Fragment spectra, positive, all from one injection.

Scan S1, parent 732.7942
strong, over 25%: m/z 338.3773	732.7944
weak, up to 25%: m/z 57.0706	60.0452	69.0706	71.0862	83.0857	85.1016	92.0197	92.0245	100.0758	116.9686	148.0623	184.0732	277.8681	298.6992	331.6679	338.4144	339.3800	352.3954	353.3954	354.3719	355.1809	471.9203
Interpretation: By mass alone: 148.0623 C6H6N5+, 100.0758 C5H10NO+, 92.0245 C4H2N3+, 85.1016 C6H13+, 83.0857 C6H11+, 69.0706 C5H9+. It comes off at 20.2 min.

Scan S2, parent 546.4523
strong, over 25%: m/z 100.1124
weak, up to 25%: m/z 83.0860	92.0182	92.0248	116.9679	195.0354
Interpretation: By mass alone: 100.1124 C6H14N+, 83.0860 C6H11+. It comes off at 20.2 min.

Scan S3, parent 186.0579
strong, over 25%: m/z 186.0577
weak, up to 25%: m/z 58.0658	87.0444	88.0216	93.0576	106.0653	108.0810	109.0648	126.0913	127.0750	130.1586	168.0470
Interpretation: Ion formula probably C8H12NO2S+. This spectrum alone may not be enough to confirm it. Confidence 0.84. It comes off at 20.2 min.
Assigned peaks: m/z 58.0658 C3H8N+ loss of C5H4O2S | m/z 87.0444 C4H7O2+ loss of C4H5NS | m/z 88.0216 C3H6NS+ loss of C5H6O2 | m/z 93.0576 C6H7N+• | m/z 106.0653 C7H8N+ loss of CH4O2S | m/z 108.0810 C7H10N+ loss of CH2O2S | m/z 126.0913 C7H12NO+ loss of COS | m/z 127.0750 C7H11O2+ loss of CHNS | m/z 186.0577 C8H12NO2S+ precursor

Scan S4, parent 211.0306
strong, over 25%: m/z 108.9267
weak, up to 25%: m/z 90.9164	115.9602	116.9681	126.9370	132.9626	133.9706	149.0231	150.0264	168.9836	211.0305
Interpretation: Reads as inorganic or metal-containing ion. Confidence 0.80. It comes off at 20.1 min.

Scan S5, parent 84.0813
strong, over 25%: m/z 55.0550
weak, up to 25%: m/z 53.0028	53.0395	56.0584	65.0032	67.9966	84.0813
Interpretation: Ion formula probably C5H10N+. Confidence 0.85. It comes off at 20.1 min.
Assigned peaks: m/z 55.0550 C4H7+ loss of CH3N | m/z 84.0813 C5H10N+ precursor

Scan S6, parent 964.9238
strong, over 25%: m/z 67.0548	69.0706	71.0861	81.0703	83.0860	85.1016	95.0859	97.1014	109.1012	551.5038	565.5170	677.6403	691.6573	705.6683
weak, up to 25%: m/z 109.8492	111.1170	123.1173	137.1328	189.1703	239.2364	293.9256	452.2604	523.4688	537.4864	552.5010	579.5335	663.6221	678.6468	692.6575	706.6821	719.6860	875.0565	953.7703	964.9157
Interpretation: Composition C61H122NO6+; not identified further. Confidence 0.99. It comes off at 20.2 min.
Assigned peaks: m/z 67.0548 C5H7+ | m/z 69.0706 C5H9+ | m/z 71.0861 C5H11+ | m/z 81.0703 C6H9+ | m/z 83.0860 C6H11+ | m/z 85.1016 C6H13+ | m/z 95.0859 C7H11+ | m/z 97.1014 C7H13+ | m/z 109.1012 C8H13+ | m/z 111.1170 C8H15+ | m/z 123.1173 C9H15+ | m/z 137.1328 C10H17+ | m/z 551.5038 C35H67O4+ | m/z 552.5010 C34H66NO4+ | m/z 692.6575 C44H86NO4+

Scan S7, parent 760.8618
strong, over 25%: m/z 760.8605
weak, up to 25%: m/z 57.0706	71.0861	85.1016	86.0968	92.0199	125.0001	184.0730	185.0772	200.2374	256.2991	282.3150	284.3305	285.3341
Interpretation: By mass alone: 86.0968 C5H12N+, 85.1016 C6H13+, 71.0861 C5H11+. It comes off at 20.2 min.

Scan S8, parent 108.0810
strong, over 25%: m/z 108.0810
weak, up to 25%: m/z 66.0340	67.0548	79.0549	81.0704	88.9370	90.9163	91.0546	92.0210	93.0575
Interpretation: Composition C7H10N+; not identified further. It comes off at 20.0 min.

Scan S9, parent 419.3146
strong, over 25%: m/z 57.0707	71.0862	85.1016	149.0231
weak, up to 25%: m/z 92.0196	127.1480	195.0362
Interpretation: Ion C26H43O4+, likely [M+H]+ of C26H42O4; structure open. Class: Benzene and substituted derivatives. Confidence 0.97. It comes off at 20.1 min.
Candidates for C26H42O4 [M+H]+, with the chance of each: Diisononyl phthalate, CC(C)CCCCCCOC(=O)c1ccccc1C(=O)OCCCCCCC(C)C: 30% | Bis(3,5,5-trimethylhexyl) phthalate, CC(CCOC(=O)c1ccccc1C(=O)OCCC(C)CC(C)(C)C)CC(C)(C)C: 5% | bis(2,4-dimethylheptyl) benzene-1,2-dicarboxylate, CCCC(C)CC(C)COC(=O)c1ccccc1C(=O)OCC(C)CC(C)CCC: 3% | something else: 62%
Assigned peaks: m/z 57.0707 C4H9+ | m/z 71.0862 C5H11+ | m/z 85.1016 C6H13+ | m/z 127.1480 C9H19+ | m/z 149.0231 C8H5O3+

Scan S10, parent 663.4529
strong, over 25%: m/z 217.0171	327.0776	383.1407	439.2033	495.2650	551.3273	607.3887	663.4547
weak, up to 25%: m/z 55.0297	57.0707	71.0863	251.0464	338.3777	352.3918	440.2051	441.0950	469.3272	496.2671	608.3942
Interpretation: [M+H]+ of C42H63O4P; probably Tris(2,4-di-tert-butylphenyl)phosphate, CC(C)(C)c1ccc(OP(=O)(Oc2ccc(C(C)(C)C)cc2C(C)(C)C)Oc2ccc(C(C)(C)C)cc2C(C)(C)C)c(C(C)(C)C)c1 or a near isomer. Confidence 0.77. It comes off at 20.1 min.
Candidates for C42H63O4P [M+H]+, with the chance of each: Tris(2,4-di-tert-butylphenyl)phosphate, CC(C)(C)c1ccc(OP(=O)(Oc2ccc(C(C)(C)C)cc2C(C)(C)C)Oc2ccc(C(C)(C)C)cc2C(C)(C)C)c(C(C)(C)C)c1: 46% | tris(3,5-ditert-butylphenyl) phosphate, CC(C)(C)c1cc(OP(=O)(Oc2cc(C(C)(C)C)cc(C(C)(C)C)c2)Oc2cc(C(C)(C)C)cc(C(C)(C)C)c2)cc(C(C)(C)C)c1: 5% | tris[2-(2,4,4-trimethylpentan-2-yl)phenyl] phosphate, CC(C)(C)CC(C)(C)c1ccccc1OP(=O)(Oc1ccccc1C(C)(C)CC(C)(C)C)Oc1ccccc1C(C)(C)CC(C)(C)C: 5% | something else: 44%
Assigned peaks: m/z 57.0707 C4H9+ | m/z 71.0863 C5H11+ | m/z 327.0776 C18H16O4P+ | m/z 383.1407 C22H24O4P+ | m/z 439.2033 C26H32O4P+ | m/z 495.2650 C30H40O4P+ loss of C12H24 | m/z 663.4547 C42H64O4P+ precursor

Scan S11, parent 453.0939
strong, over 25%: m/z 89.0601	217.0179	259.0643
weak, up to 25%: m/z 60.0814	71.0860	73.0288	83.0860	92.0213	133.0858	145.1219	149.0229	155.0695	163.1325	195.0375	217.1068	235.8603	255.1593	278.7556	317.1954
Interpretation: By mass alone: 89.0601 C4H9O2+, 73.0288 C3H5O2+, 60.0814 C3H10N+. Commonly read as 89.0601 (polyethylene glycol unit), though other structures fit. It comes off at 20.1 min.

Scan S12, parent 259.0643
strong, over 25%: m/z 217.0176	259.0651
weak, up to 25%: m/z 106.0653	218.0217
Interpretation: Precursor loses C3H6 to 217.0176. Ranked ion formulas (unconfirmed): C12H11N4OS+ (score 0.73, explains 60%). Top candidate: [M+H]+ of C12H10N4OS. If C12H11N4OS+: assigned ions: 217.0176 C9H5N4OS+, 106.0653 C7H8N+. It comes off at 20.2 min.

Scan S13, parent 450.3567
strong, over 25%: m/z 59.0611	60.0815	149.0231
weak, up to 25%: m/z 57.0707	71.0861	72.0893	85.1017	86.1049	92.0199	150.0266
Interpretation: Ion formula probably C27H48NO4+. Another ion of the same compound would help confirm this. Confidence 0.71. It comes off at 20.1 min.
Assigned peaks: m/z 57.0707 C4H9+ | m/z 71.0861 C5H11+ | m/z 85.1017 C6H13+ | m/z 149.0231 C8H5O3+

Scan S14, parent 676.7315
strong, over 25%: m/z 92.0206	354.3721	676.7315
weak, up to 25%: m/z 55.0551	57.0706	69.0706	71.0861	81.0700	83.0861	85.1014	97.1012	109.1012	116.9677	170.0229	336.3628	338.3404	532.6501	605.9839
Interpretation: Ion formula probably C46H94NO+. It comes off at 20.2 min.

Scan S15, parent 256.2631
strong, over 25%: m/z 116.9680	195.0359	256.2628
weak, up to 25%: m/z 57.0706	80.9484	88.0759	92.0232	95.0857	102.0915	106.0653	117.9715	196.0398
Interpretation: Ion formula probably C16H34NO+. This spectrum alone may not be enough to confirm it. Much of the strong signal is not assigned to this ion. It comes off at 20.1 min.

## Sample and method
Organism or sample type: Homo sapiens
MS platform: Q-Exactive MS
Study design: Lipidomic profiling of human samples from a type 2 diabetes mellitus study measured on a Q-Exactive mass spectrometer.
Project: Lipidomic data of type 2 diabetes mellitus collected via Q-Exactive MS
Keywords: metabolomics
MassIVE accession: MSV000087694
